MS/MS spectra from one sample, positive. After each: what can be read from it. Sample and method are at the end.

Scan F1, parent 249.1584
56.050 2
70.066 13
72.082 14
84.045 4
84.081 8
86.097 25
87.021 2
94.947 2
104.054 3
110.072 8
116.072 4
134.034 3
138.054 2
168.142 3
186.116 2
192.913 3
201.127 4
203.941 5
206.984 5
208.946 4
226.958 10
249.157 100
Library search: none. Formula candidates: C14H21N2O2+ (56% of fragment height). Small ions: 86.097 C5H12N+, 84.081 C5H10N+, 84.045 C4H6NO+, 72.082 C4H10N+, 70.066 C4H8N+. Commonly read as 86.097 (leucine or isoleucine immonium), 84.081 (lysine or pipecolate immonium), 84.045 (glutamate or glutamine fragment), though other structures fit. RT = 1.0 min

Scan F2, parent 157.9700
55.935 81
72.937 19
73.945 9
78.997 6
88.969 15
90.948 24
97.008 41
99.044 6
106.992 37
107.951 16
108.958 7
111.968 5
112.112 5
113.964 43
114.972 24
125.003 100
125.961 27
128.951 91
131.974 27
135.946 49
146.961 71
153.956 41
Likely inorganic or metal-containing ion. (p = 0.80). RT = 1.0 min

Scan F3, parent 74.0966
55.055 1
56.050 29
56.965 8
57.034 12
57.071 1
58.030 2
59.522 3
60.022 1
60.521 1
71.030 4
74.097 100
Tentative composition C4H12N+. RT = 1.3 min

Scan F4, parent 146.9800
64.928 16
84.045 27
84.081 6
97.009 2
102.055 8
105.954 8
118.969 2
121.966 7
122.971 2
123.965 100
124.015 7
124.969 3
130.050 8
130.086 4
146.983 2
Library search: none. Formula: undetermined. RT = 1.5 min

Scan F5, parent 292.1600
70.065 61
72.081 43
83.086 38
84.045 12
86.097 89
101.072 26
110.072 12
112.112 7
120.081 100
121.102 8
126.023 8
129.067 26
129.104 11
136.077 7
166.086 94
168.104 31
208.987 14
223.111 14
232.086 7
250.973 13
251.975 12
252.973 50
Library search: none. Formula: undetermined. Small ions: 86.097 C5H12N+, 84.045 C4H6NO+, 83.086 C6H11+, 72.081 C4H10N+, 70.065 C4H8N+. Commonly read as 86.097 (leucine or isoleucine immonium), 70.065 (proline immonium), though other structures fit. RT = 1.5 min

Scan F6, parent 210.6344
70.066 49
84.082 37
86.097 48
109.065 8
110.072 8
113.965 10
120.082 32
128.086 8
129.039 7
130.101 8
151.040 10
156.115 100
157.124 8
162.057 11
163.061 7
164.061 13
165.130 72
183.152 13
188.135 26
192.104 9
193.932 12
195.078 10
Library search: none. Formula: undetermined. RT = 1.7 min

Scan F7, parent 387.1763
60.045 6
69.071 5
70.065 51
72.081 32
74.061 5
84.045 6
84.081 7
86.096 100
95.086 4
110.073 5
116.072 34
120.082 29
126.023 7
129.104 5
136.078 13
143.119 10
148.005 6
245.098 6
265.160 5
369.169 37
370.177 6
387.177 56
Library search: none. Formula: undetermined. Small ions: 143.119 C7H15N2O+, 86.096 C5H12N+, 84.081 C5H10N+, 72.081 C4H10N+, 70.065 C4H8N+. Commonly read as 86.096 (leucine or isoleucine immonium), 70.065 (proline immonium), though other structures fit. RT = 2.5 min

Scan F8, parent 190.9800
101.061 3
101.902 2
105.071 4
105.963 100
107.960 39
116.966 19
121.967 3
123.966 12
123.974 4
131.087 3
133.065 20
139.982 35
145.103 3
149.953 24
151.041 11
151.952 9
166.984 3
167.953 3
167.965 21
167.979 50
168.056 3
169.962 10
Likely inorganic or metal-containing ion. (p = 0.80). RT = 2.6 min

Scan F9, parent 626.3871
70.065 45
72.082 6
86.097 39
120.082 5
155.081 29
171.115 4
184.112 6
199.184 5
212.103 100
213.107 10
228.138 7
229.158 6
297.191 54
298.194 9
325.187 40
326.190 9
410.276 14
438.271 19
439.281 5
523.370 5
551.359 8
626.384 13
Fragments: 212.103 C9H14N3O3+, 86.097 C5H12N+, 70.065 C4H8N+. Tentatively CCC(C)C(NC(=O)CNC(=O)C(CC(C)C)NC(=O)C1CCCN1)C(=O)NC(C(=O)NCC(=O)NCC(=O)O)C(C)CC or a related isomer (C29H51N7O8, [M+H]+). Likely class: Polypeptides. (p = 0.51). RT = 2.8 min

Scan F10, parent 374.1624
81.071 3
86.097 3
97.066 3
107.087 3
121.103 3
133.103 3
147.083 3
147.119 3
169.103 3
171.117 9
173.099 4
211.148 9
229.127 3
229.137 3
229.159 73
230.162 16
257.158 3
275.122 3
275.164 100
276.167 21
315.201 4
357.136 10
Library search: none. Formula: undetermined. Losses from the precursor: NH3 to 357.136. Small ions: 171.117 C13H15+. RT = 3.2 min

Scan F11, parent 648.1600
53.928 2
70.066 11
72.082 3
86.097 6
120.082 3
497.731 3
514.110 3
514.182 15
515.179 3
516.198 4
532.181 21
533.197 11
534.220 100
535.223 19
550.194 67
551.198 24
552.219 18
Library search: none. Formula: undetermined. Small ions: 86.097 C5H12N+, 70.066 C4H8N+. RT = 3.2 min

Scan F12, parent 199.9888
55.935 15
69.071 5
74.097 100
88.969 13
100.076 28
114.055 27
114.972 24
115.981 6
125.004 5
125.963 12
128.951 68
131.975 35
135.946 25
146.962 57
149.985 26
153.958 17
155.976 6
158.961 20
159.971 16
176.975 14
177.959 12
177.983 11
Likely inorganic or metal-containing ion. (p = 0.80). RT = 3.5 min

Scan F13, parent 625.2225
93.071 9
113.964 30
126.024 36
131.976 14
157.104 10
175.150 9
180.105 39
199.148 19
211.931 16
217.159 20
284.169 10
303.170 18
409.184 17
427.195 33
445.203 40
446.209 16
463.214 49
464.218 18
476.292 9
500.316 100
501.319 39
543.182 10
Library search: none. Formula: undetermined. Small ions: 93.071 C7H9+. RT = 3.7 min

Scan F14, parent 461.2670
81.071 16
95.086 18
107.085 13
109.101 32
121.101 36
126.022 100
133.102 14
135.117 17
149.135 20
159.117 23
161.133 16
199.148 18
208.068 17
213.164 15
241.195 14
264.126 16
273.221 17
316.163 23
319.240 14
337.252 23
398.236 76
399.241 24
Tentative composition C22H41N2O6S+. Another ion of the same compound would help confirm this. (p = 0.84). RT = 3.9 min

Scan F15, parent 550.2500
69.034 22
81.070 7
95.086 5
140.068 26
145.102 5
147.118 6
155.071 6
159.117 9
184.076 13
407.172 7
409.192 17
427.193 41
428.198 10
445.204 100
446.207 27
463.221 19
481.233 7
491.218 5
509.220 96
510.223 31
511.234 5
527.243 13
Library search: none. Formula: undetermined. Small ions: 159.117 C12H15+, 155.071 C8H11O3+, 145.102 C11H13+, 81.070 C6H9+, 69.034 C4H5O+. RT = 4.1 min

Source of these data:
Organism or sample type: Mus musculus
MS platform: Q Exactive
Study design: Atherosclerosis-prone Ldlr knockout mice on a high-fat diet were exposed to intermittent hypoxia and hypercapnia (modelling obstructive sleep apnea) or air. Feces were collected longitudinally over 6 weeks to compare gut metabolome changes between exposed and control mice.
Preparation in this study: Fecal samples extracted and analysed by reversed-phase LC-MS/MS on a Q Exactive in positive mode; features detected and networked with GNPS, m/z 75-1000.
Run details: time: age 13.5 weeks; material: feces; genotype: Ldlr knockout; treatment: intermittent hypoxia and hypercapnia; health: obstructive sleep apnea model; medium: high-fat diet; method: RPLC positive mode Q Exactive
Project: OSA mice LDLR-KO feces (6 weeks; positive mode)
